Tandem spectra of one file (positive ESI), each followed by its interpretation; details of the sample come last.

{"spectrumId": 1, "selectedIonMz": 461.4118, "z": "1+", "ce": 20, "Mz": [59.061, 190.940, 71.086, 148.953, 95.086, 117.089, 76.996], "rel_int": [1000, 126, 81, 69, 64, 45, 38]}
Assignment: Fragments with one fitting formula: 71.086 C5H11+, 59.061 C2H7N2+. Tentative formulas, best first: C29H53N2O2+ (64% of fragment height). Retention time: 4.7 min.

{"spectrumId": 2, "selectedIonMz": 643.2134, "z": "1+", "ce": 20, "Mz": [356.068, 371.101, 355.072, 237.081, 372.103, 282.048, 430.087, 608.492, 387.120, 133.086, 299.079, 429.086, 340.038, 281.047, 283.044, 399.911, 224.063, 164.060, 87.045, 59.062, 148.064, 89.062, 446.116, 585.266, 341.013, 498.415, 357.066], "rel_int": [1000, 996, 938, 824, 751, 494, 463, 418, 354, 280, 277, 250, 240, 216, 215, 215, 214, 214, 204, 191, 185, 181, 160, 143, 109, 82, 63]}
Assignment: Fragments with one fitting formula: 87.045 C4H7O2+, 59.062 C2H7N2+. Retention time: 4.7 min.

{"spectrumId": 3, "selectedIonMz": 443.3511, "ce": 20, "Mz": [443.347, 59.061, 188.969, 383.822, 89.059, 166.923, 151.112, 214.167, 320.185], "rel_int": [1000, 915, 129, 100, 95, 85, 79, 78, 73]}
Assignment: Fragments with one fitting formula: 89.059 C4H9O2+, 59.061 C2H7N2+. Retention time: 4.8 min.

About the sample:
Study organism: Mesocricetus auratus
Instrument: Agilent 6545 QTOF
This injection: material: Brain; chromatography: Reversed phase; Agilent InfinityLab Poroshell 120 EC-C18 (100 x 3mm,2.7um)
Project: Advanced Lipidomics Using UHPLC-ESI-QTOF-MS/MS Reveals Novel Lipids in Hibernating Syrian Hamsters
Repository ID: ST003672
